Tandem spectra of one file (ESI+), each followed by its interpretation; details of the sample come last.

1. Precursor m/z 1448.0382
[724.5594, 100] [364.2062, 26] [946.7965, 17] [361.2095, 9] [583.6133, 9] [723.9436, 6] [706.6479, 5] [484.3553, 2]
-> Composition C82H149N2O14P2+; not identified further. Another ion of the same compound would help confirm this. Much of the strong signal is not assigned to this ion. RT = 54.8 min

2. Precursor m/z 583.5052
[279.2679, 100] [C19H35O+] [95.0854, 42] [C7H11+] [121.1010, 27] [C9H13+] [109.1011, 26] [C8H13+] [93.0699, 23] [C7H9+] [97.0647, 22] [C6H9O+] [107.0855, 21] [C8H11+] [135.1169, 21] [C10H15+] [583.5061, 20] [C39H67O3+ (precursor)] [91.0543, 20] [C7H7+] [119.0852, 18] [C9H11+] [105.0697, 16] [C8H9+] [133.1010, 14] [C10H13+] [97.1011, 11] [C7H13+] [147.1163, 9] [C11H15+] [123.1169, 8] [C9H15+] [131.0855, 8] [C10H11+] [117.0697, 8] [C9H9+] [285.2189, 7] [149.1322, 7] [C11H17+] [203.1789, 6] [C15H23+] [171.1162, 6] [C13H15+]
-> Ion formula probably C39H67O3+. RT = 54.8 min

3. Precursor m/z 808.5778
[146.9816, 100] [C2H5NaO4P+] [625.5163, 80] [184.0730, 43] [603.5345, 43] [C39H71O4+] [749.5079, 19] [C41H75NaO8P+] [467.2529, 7] [C23H41NaO6P+] [808.5799, 7] [C44H84NNaO8P+ (precursor)] [265.2522, 4] [C18H33O+]
-> A weak lead: PC 36:2, C44H84NO8P, [M+Na]+. A better scan would help confirm this. RT = 54.9 min

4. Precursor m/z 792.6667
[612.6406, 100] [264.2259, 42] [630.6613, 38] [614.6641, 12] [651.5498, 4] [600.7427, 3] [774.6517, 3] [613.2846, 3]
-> Composition C48H90NO7+; not identified further. A better scan would help confirm this. RT = 55.0 min

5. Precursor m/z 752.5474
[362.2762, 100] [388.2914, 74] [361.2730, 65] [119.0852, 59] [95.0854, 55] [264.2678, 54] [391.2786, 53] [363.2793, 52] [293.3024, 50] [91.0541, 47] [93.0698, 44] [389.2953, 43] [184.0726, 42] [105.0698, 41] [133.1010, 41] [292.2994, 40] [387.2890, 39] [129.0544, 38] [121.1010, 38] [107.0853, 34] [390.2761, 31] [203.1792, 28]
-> Ion formula probably C43H77NO7P+. The selected precursor is its M+2 isotope peak. RT = 55.0 min

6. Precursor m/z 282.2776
[282.2786, 100] [C18H36NO+ (precursor)] [247.2415, 38] [C18H31+] [265.2520, 32] [C18H33O+] [97.1011, 17] [C7H13+] [135.1166, 13] [C10H15+] [111.1167, 12] [C8H15+] [95.0854, 12] [C7H11+] [114.0911, 11] [C6H12NO+] [149.1322, 11] [C11H17+] [128.1067, 9] [C7H14NO+] [109.1011, 9] [C8H13+] [121.1010, 9] [C9H13+] [163.1478, 8] [100.0755, 8] [C5H10NO+] [142.1223, 7] [C8H16NO+] [123.1166, 6] [C9H15+] [111.0803, 6] [C7H11O+] [125.0958, 6] [C8H13O+] [177.1634, 5] [139.1114, 5] [C9H15O+] [97.0647, 5] [C6H9O+] [156.1380, 5] [C9H18NO+]
-> A weak lead: FA 18:1 amide, C18H35NO, [M+H]+. RT = 55.1 min

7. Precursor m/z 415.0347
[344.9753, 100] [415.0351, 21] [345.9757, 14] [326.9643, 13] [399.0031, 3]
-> Likely inorganic or metal-containing ion. RT = 55.1 min

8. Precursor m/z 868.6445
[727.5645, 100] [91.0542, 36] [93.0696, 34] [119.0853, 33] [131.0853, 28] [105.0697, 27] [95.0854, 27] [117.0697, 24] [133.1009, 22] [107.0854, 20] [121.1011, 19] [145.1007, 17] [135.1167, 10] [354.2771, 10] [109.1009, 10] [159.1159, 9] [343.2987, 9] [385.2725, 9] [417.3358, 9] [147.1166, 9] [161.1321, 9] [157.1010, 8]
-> Small ions: 161.1321 C12H17+, 159.1159 C12H15+, 157.1010 C12H13+, 147.1166 C11H15+, 145.1007 C11H13+, 135.1167 C10H15+, 133.1009 C10H13+, 131.0853 C10H11+, 121.1011 C9H13+, 119.0853 C9H11+, 117.0697 C9H9+, 109.1009 C8H13+, 107.0854 C8H11+, 105.0697 C8H9+, 95.0854 C7H11+, 93.0696 C7H9+, 91.0542 C7H7+. Formula: undetermined. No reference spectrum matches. RT = 55.1 min

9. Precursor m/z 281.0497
[281.0506, 100] [C13H14ClN2OS+ (precursor)] [265.0192, 7] [C12H10ClN2OS+] [266.9982, 1] [245.2259, 1] [263.2364, 1] [264.2401, 1]
-> Ion formula probably C13H14ClN2OS+. RT = 55.2 min

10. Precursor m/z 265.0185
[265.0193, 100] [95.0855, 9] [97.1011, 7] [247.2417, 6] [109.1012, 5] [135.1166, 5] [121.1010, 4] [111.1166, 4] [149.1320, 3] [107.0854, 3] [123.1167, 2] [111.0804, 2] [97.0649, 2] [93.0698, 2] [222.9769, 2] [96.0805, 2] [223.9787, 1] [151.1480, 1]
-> Formula: undetermined. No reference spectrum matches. RT = 55.3 min

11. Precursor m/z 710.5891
[530.5776, 100] [264.2532, 62] [548.5670, 39] [532.5789, 13] [C37H74N+] [518.5767, 4] [284.2922, 2]
-> Probably HexCer 36:1;O2, C42H81NO8, as [M+H-H2O]+. A better scan would help confirm this. RT = 55.4 min

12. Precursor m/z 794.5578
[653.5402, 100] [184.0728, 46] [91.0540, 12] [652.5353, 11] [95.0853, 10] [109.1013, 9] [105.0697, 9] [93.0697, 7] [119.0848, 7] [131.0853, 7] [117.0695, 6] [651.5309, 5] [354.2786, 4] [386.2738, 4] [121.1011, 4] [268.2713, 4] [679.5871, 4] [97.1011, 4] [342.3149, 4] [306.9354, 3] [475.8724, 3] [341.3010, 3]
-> Precursor loses C2H8NO4P to 653.5402. Small ions: 131.0853 C10H11+, 119.0848 C9H11+, 117.0695 C9H9+, 109.1013 C8H13+, 105.0697 C8H9+, 95.0853 C7H11+, 93.0697 C7H9+, 91.0540 C7H7+. Formula: undetermined. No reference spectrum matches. RT = 55.5 min

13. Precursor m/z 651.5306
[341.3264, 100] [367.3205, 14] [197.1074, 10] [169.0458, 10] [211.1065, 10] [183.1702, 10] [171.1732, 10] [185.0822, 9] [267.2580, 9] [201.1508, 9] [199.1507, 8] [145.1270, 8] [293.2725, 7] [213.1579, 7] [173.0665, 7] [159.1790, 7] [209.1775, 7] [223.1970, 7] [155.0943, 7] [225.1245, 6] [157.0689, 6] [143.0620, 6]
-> Composition C43H71O4+; not identified further. A better scan would help confirm this. Much of the strong signal is not assigned to this ion. RT = 55.5 min

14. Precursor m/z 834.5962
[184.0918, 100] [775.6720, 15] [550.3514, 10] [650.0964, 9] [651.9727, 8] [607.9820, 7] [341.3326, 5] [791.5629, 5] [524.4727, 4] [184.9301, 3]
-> Ion formula probably C48H85NO8P+. Much of the strong signal is not assigned to this ion. RT = 55.7 min

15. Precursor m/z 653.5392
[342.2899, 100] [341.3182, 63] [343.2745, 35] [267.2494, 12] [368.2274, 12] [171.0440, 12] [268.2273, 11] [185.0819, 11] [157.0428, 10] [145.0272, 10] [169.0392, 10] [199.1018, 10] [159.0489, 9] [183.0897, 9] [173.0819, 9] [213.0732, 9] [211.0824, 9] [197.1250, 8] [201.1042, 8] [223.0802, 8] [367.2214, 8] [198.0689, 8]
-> Small ions: 173.0819 C9H9N4+. Formula: undetermined. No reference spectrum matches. RT = 55.7 min

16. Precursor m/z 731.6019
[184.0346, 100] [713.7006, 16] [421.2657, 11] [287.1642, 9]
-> Ion formula probably C41H84N2O6P+. A better scan would help confirm this. Much of the strong signal is not assigned to this ion. RT = 55.8 min

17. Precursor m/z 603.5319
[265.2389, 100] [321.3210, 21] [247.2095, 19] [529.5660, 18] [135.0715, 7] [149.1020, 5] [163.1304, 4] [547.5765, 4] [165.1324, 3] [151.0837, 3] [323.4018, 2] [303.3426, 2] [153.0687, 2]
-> Ion formula probably C39H71O4+. RT = 56.0 min

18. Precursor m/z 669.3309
[340.0037, 100] [C17H10O4P2+•] [95.0853, 89] [C7H11+] [109.1009, 55] [C8H13+] [123.1164, 39] [C9H15+] [97.1011, 39] [C7H13+] [111.1167, 27] [C8H15+] [283.2622, 18] [C18H35O2+] [311.2929, 16] [C20H39O2+] [137.1320, 14] [C10H17+] [651.5083, 13] [295.2991, 11] [C20H39O+] [125.1327, 11] [C9H17+] [151.1479, 6] [C11H19+] [277.2894, 6] [C20H37+] [271.9213, 4] [558.4824, 4] [281.2842, 4]
-> Ion formula probably C34H55O9P2+. This spectrum alone may not be enough to confirm it. RT = 56.0 min

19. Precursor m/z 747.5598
[184.0729, 100] [C5H15NO4P+] [606.5431, 57] [C38H72NO4+] [185.0764, 21] [604.5361, 14] [186.0774, 11] [605.5392, 11] [649.5150, 8] [266.2554, 3] [265.2509, 3] [267.2591, 2] [109.1008, 2]
-> Ion formula probably C40H80N2O8P+. A better scan would help confirm this. RT = 56.1 min

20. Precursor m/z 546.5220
[262.2528, 100] [C18H32N+] [280.2631, 21] [C18H34NO+] [250.2527, 12] [C17H32N+] [284.2946, 2]
-> A weak lead: Cer 36:2;O2, C36H69NO3, [M+H-H2O]+. RT = 56.1 min

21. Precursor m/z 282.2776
[282.2786, 100] [C18H36NO+ (precursor)] [97.1010, 77] [C7H13+] [247.2413, 70] [C18H31+] [135.1165, 56] [C10H15+] [114.0911, 51] [C6H12NO+] [265.2519, 49] [C18H33O+] [95.0854, 48] [C7H11+] [111.1166, 46] [C8H15+] [149.1322, 43] [C11H17+] [121.1009, 41] [C9H13+] [109.1010, 36] [C8H13+] [100.0755, 35] [C5H10NO+] [128.1067, 33] [C7H14NO+] [163.1477, 28] [111.0802, 27] [C7H11O+] [125.0957, 24] [C8H13O+] [107.0853, 22] [C8H11+] [97.0646, 22] [C6H9O+] [123.1165, 21] [C9H15+] [139.1114, 21] [C9H15O+] [142.1222, 20] [C8H16NO+] [177.1633, 16]
-> A weak lead: FA 18:1 amide, C18H35NO, [M+H]+. RT = 56.2 min

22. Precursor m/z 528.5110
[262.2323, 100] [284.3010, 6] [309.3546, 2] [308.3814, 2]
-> Ion formula probably C36H66NO+. Another ion of the same compound would help confirm this. Much of the strong signal is not assigned to this ion. RT = 56.2 min

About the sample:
Source: Mus musculus
Instrument: LTQ Orbitrap Velos
Treatment: mock (PBS)
Method: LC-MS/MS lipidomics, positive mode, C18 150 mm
Extract: MPLEx chloroform/methanol, lipid phase
Material: brain cortex
Strain: C57BL/6J
Time: 2 days
Title: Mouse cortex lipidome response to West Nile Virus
